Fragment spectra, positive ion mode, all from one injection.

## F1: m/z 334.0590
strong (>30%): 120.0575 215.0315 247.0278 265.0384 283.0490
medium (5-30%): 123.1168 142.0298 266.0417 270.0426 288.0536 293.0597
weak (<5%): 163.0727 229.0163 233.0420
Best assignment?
Precursor loses CH2O2 to 288.0536. Tentative formulas, best first: C12H16NO8S+, score 0.51. If right, neutral C12H15NO8S, [M+H]+. Under C12H16NO8S+: fragments: 288.0536 C11H14NO6S+, 270.0426 C11H12NO5S+, 265.0384 C9H13O7S+, 247.0278 C9H11O6S+, 123.1168 C9H15+. Retention 2.8 min.

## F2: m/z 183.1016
strong (>30%): 113.9637 123.0441 [C7H7O2+ loss of C3H8O] 139.0754 [C8H11O2+ loss of C2H4O] 141.0547 [C7H9O3+ loss of C3H6] 183.1024 [C10H15O3+ (precursor)]
medium (5-30%): 85.0284 [C4H5O2+ loss of C6H10O] 95.0492 [C6H7O+ loss of C4H8O2] 113.0233 [C5H5O3+ loss of C5H10] 119.0856 [C9H11+ loss of CH2O2 + H2O] 123.0804 [C8H11O+ loss of C2H4O2] 125.0597 [C7H9O2+ loss of C3H6O] 131.9743 137.0962 [C9H13O+ loss of CH2O2] 141.9586 155.0703 [C8H11O3+ loss of C2H4] 159.9691 165.0910 [C10H13O2+ loss of H2O] 167.0703 [C9H11O3+ loss of CH4]
What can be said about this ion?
C10H15O3+; most likely C10H14O3 as [M+H]+. No structure assigned. (p = 0.85). Retention 2.8 min.

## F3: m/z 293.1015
strong (>30%): 151.0390 [C8H7O3+] 235.0601 [C12H11O5+ loss of C3H6O] 257.0808 [C15H13O4+ loss of 2 H2O] 265.0383 275.0913 [C15H15O5+ loss of H2O]
medium (5-30%): 165.0546 [C9H9O3+] 189.0523 193.0497 [C10H9O4+] 211.0597 [C10H11O5+ loss of C5H6O] 229.0859 [C14H13O3+ loss of CH2O2 + H2O] 233.0423 247.0277 247.0594 [C13H11O5+ loss of C2H6O] 253.0707 [C12H13O6+ loss of C3H4] 258.0842 283.0490 288.0537 293.1039 [C15H17O6+ (precursor)]
What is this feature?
Likely Altenuene, COc1cc(O)c2c(c1)C1=CC(O)C(O)CC1(C)OC2=O or a close isomer (C15H16O6, [M+H]+). (p = 0.74). Retention 2.8 min.
Chance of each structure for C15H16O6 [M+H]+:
  47% Altenuene, COc1cc(O)c2c(c1)C1=CC(O)C(O)CC1(C)OC2=O
  53% other

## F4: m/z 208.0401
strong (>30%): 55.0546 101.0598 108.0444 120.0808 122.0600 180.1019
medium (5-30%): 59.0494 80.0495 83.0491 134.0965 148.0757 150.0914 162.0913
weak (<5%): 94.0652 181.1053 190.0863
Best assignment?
Small ions: 59.0494 C3H7O+, 55.0546 C4H7+. Retention 2.7 min.

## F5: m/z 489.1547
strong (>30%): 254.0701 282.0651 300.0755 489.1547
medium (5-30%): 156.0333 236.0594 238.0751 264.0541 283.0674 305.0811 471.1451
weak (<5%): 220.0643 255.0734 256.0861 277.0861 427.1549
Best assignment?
No annotation. Retention 2.7 min.

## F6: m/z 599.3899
strong (>30%): 84.0808 [C5H10N+] 184.1696 [C11H22NO+] 216.1230 [C10H18NO4+] 298.2011 [C16H28NO4+] 599.3900 [C31H55N2O9+ (precursor)]
medium (5-30%): 81.0699 [C6H9+] 102.0914 [C5H12NO+] 123.1168 [C9H15+] 159.0651 [C7H11O4+] 166.1590 [C11H20N+] 202.1074 [C9H16NO4+] 242.1387 [C12H20NO4+] 285.1808 [C14H25N2O4+] 302.1960 [C15H28NO5+] 385.2696 [C20H37N2O5+] 499.3016 [C25H43N2O8+]
weak (<5%): 115.0389 [C5H7O3+] 217.1263
What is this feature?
Tentative composition C31H55N2O9+. (p = 0.67). Retention 2.8 min.

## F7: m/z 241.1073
strong (>30%): 117.0699 [C9H9+] 135.0805 [C9H11O+] 137.0962 [C9H13O+] 149.1326 177.1274 195.1017 [C11H15O3+ loss of CH2O2] 199.1158 223.1322
medium (5-30%): 107.0856 [C8H11+] 119.0856 [C9H11+] 121.0648 [C8H9O+] 135.1169 [C10H15+] 159.1168 163.0753 [C10H11O2+ loss of C2H6O3] 177.0916 [C11H13O2+ loss of CH2O2 + H2O] 181.0860 [C10H13O3+ loss of C2H4O2] 195.1382 205.1213
Which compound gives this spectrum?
C12H17O5+; most likely C12H16O5 as [M+H]+. No structure assigned. (p = 0.93). Retention 2.7 min.
Chance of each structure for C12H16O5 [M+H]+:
  18% 2-carboxyethyl-5-furanpentanoic acid, O=C(O)CCCCc1ccc(CCC(=O)O)o1
  4% 3-methyl-5-carboxypropyl-2-furanpropanoic acid, Cc1cc(CCCC(=O)O)oc1CCC(=O)O
  78% other

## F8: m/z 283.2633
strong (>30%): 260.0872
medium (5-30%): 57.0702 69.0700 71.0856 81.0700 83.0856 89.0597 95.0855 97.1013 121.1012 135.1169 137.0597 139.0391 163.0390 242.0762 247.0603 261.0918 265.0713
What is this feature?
The ion is C18H35O2+. Retention 2.6 min.

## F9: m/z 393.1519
strong (>30%): 216.0881 [C10H10N5O+] 300.1092 [C14H14N5O3+ loss of C2H7NO3] 393.1520 [C16H21N6O6+ (precursor)]
medium (5-30%): 149.0234 [C8H5O3+] 150.0267 197.0811 [C10H13O4+] 204.0881 [C9H10N5O+] 217.0914 230.1036 [C11H12N5O+] 240.0881 [C12H10N5O+] 246.0986 [C11H12N5O2+] 268.0830 [C13H10N5O2+] 301.1119 361.1257 [C15H17N6O5+ loss of CH4O] 375.1415 [C16H19N6O5+ loss of H2O]
weak (<5%): 258.0986 [C12H12N5O2+] 272.1145 [C13H14N5O2+] 343.1144 [C15H15N6O4+ loss of CH6O2]
Best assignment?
Tentatively COC(=O)NC(C(=O)OC)C(O)Cc1c(C)nc2n(C)c3nc[nH]c3c(=O)n12 (C16H20N6O6, [M+H]+). (p = 0.66). Retention 2.6 min.
Chance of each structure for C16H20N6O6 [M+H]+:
  66% COC(=O)NC(C(=O)OC)C(O)Cc1c(C)nc2n(C)c3nc[nH]c3c(=O)n12
  3% COC(=O)NC(CC(O)c1c(C)nc2n(C)c3nc[nH]c3c(=O)n12)C(=O)OC (in silico)
  31% other

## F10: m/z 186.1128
strong (>30%): 57.0702 [C4H9+] 81.0700 [C6H9+] 83.0856 [C6H11+] 85.0285 [C4H5O2+] 102.0551 [C4H8NO2+ loss of C5H8O] 102.0914 [C5H12NO+ loss of C4H4O2] 104.0343 [C3H6NO3+ loss of C6H10] 121.1013 167.1068 186.1133 [C9H16NO3+ (precursor)]
medium (5-30%): 67.0544 [C5H7+] 79.0543 [C6H7+] 85.0648 [C5H9O+] 93.0699 [C7H9+ loss of C2H7NO3] 122.1046 123.0805 [C8H11O+ loss of CH5NO2] 123.1169 149.0962
Which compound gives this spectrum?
C9H16NO3+; most likely C9H15NO3 as [M+H]+. No structure assigned. (p = 0.81). Retention 2.9 min.
Chance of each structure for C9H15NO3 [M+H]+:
  7% CC(=O)CC(=O)NC(=O)CC(C)C (in silico)
  6% 2-methyl-N-(3-oxobutanoyl)butanamide, CCC(C)C(=O)NC(=O)CC(C)=O
  4% N-(3-oxobutanoyl)pentanamide, CCCCC(=O)NC(=O)CC(C)=O
  83% other

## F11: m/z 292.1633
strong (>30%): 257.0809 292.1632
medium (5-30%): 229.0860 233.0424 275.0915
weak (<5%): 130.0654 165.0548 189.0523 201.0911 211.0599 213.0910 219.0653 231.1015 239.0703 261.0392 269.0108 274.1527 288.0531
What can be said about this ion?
Tentative composition C13H23N3NaO3+. This ion alone may not settle the call. Retention 2.7 min.

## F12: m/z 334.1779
strong (>30%): 120.0575 [C5H11ClN+]
medium (5-30%): 123.1168 [C9H15+] 334.1779 [C16H29ClNO4+ (precursor)]
weak (<5%): 81.0699 115.0390 146.0731 265.0385
What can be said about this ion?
C16H29ClNO4+; most likely C16H28ClNO4 as [M+H]+. No structure assigned. (p = 0.77). Retention 2.9 min.
Chance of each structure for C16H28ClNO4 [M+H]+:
  14% CC1(C)CC(OC(=O)CCCC(=O)O)CC(C)(C)N1CCCl (in silico)
  86% other

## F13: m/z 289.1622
strong (>30%): 151.0728 163.0727 165.0884 195.0990 [C7H11N6O+ loss of C3H10O3]
medium (5-30%): 177.0885 [C7H9N6+] 181.0834 196.1024 225.1096 [C8H13N6O2+ loss of C2H8O2] 227.1251 [C8H15N6O2+ loss of C2H6O2] 239.1252 [C9H15N6O2+ loss of CH6O2] 248.0321 248.0894 257.1359 [C9H17N6O3+ loss of CH4O] 266.0419
weak (<5%): 166.0927 207.0989 [C8H11N6O+ loss of C2H10O3] 249.0728 265.0384
Best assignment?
C10H21N6O4+; most likely C10H20N6O4 as [M+H]+. No structure assigned. (p = 0.80). Retention 2.8 min.
Chance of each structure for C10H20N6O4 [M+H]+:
  33% COCNc1nc(NCOC)nc(N(CO)COC)n1
  23% COCN(CO)c1nc(N)nc(N(COC)COC)n1
  44% other

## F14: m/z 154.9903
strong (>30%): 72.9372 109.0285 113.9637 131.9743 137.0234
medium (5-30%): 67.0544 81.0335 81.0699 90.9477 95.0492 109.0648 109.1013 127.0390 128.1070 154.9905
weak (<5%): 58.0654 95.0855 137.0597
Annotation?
Probably not a sample metabolite as such: iron adduct ion, FeC4H7N2O+. (p = 0.93). Retention 2.7 min.

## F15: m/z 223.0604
strong (>30%): 223.0601 [C11H11O5+ (precursor)]
medium (5-30%): 163.1230 177.0546 [C10H9O3+ loss of CH2O2] 205.0496 [C11H9O4+ loss of H2O]
weak (<5%): 58.0654 99.0077 [C4H3O3+] 119.0492 [C8H7O+] 121.0648 [C8H9O+] 125.0597 [C7H9O2+ loss of C4H2O3] 135.0441 [C8H7O2+ loss of C3H4O3] 149.0234 [C8H5O3+ loss of C3H6O2] 149.0599 [C9H9O2+ loss of C2H2O3] 163.0389 [C9H7O3+ loss of C2H4O2] 163.0866 178.1225 181.0856 205.0860 206.0807
Annotation?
C11H11O5+; most likely C11H10O5 as [M+H]+. No structure assigned. (p = 0.78). Retention 2.8 min.

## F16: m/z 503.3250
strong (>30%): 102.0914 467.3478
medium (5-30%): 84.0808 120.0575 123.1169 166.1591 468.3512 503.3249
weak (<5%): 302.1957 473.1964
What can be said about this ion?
Precursor loses HCl to 467.3478. Small ions: 166.1591 C11H20N+, 123.1169 C9H15+, 102.0914 C5H12NO+, 84.0808 C5H10N+. Commonly read as 84.0808 (lysine or pipecolate immonium), though other structures fit. Retention 2.7 min.

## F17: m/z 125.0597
strong (>30%): 125.0598 [C7H9O2+ (precursor)]
medium (5-30%): 79.0543 [C6H7+ loss of CH2O2] 84.9597 97.0284 [C5H5O2+ loss of C2H4] 97.0649 [C6H9O+ loss of CO] 107.0492 [C7H7O+ loss of H2O] 108.0445 110.0362 [C6H6O2+•]
weak (<5%): 55.0182 [C3H3O+ loss of C4H6O] 69.0336 [C4H5O+ loss of C3H4O] 71.0128 [C3H3O2+ loss of C4H6] 80.0496 81.0699 [C6H9+ loss of CO2] 83.0490 [C5H7O+ loss of C2H2O] 96.0445 98.0601 102.9704 120.9809
Which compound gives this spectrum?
C7H9O2+; most likely C7H8O2 as [M+H]+. No structure assigned. (p = 0.76). Retention 2.8 min.
Chance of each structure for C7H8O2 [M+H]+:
  5% Methylhydroquinone, Cc1cc(O)ccc1O
  4% Gastrodigenin, OCc1ccc(O)cc1
  4% 3-hydroxybenzyl alcohol, OCc1cccc(O)c1
  87% other

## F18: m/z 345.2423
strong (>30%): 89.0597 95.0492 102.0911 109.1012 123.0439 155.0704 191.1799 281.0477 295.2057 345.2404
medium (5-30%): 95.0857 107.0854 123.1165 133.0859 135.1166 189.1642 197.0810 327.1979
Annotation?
Small ions: 155.0704 C8H11O3+, 135.1166 C10H15+, 133.0859 C6H13O3+, 123.1165 C9H15+, 123.0439 C7H7O2+, 109.1012 C8H13+, 107.0854 C8H11+, 102.0911 C5H12NO+, 95.0857 C7H11+, 95.0492 C6H7O+, 89.0597 C4H9O2+. Commonly read as 133.0859 (polyethylene glycol unit), 89.0597 (polyethylene glycol unit), though other structures fit. Retention 2.6 min.

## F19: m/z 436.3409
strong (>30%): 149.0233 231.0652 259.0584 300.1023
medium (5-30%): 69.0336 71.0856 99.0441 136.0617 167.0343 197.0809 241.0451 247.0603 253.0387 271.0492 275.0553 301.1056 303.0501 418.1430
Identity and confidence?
The ion is C26H46NO4+. This scan alone may not settle the call. Some main peaks are unassigned, so the spectrum may be mixed. Retention 2.7 min.

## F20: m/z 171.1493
strong (>30%): 89.0709 [C3H9N2O+ loss of C6H10] 171.1492 [C9H19N2O+ (precursor)]
medium (5-30%): 55.0546 [C4H7+] 67.0544 [C5H7+] 72.0444 [C3H6NO+ loss of C6H13N] 83.0855 [C6H11+ loss of C3H8N2O] 107.0857 [C8H11+ loss of CH8N2O] 109.1012 [C8H13+ loss of CH6N2O] 111.0441 125.0598 125.0961 [C8H13O+ loss of CH6N2] 130.9665 148.0185 148.9770 153.0547 153.0910
weak (<5%): 69.0700 [C5H9+] 125.9611
What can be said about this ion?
C9H19N2O+; most likely C9H18N2O as [M+H]+. No structure assigned. (p = 0.84). Retention 2.7 min.

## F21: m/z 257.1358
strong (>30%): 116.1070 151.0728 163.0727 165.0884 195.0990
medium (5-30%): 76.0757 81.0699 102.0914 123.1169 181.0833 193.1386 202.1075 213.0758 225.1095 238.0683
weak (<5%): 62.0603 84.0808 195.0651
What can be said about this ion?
Small ions: 116.1070 C6H14NO+, 102.0914 C5H12NO+, 81.0699 C6H9+, 76.0757 C3H10NO+. Retention 2.8 min.

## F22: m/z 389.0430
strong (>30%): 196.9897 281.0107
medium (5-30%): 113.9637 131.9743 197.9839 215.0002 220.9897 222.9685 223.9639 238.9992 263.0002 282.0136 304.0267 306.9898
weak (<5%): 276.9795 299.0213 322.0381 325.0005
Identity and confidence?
Probably not a sample metabolite as such: iron adduct ion, FeC16H17N2O6+. (p = 0.89). Retention 2.8 min.

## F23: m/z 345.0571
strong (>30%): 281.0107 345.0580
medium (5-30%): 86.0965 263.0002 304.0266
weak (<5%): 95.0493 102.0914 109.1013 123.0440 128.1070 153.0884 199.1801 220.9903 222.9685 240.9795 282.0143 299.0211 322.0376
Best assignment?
Small ions: 128.1070 C7H14NO+, 123.0440 C7H7O2+, 109.1013 C8H13+, 102.0914 C5H12NO+, 95.0493 C6H7O+, 86.0965 C5H12N+. Commonly read as 86.0965 (leucine or isoleucine immonium), though other structures fit. Retention 2.9 min.

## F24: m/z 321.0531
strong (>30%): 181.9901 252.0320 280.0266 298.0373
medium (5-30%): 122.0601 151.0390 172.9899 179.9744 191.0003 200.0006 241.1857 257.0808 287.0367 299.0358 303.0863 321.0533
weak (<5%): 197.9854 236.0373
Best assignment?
Probably not a sample metabolite as such: iron adduct ion, FeC13H17N2O4+. (p = 0.72). Retention 2.7 min.

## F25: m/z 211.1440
strong (>30%): 86.0964 [C5H12N+] 180.1019 [C10H14NO2+ loss of CH5N] 211.1443 [C11H19N2O2+ (precursor)]
medium (5-30%): 57.0702 [C4H9+] 70.0652 [C4H8N+] 98.0601 [C5H8NO+] 152.1069 [C9H14NO+ loss of C2H5NO] 183.1494 [C10H19N2O+ loss of CO]
weak (<5%): 114.0914 [C6H12NO+ loss of C5H7NO] 133.1012 [C10H13+ loss of CH6N2O2] 151.0737 156.0654 163.0727 165.0549 167.1066 [C10H15O2+ loss of CH4N2] 170.0813 185.1174 194.1173 [C11H16NO2+ loss of NH3]
Which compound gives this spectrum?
Likely Cyclo(proline-leucine), CC(C)CC1NC(=O)C2CCCN2C1=O or a close isomer (C11H18N2O2, [M+H]+). (p = 0.70). Retention 2.9 min.
Chance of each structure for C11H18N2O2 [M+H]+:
  46% Cyclo(proline-leucine), CC(C)CC1NC(=O)C2CCCN2C1=O
  5% CC(C)C1C(=O)N2CCCC2C(=O)N1C
  49% other

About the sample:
Organism or sample type: Alternaria
Instrument: Q Exactive
Sample: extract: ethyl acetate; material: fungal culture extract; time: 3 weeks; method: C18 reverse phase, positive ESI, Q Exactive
Data set: Chemical and Genetic Fungal Diversity
MassIVE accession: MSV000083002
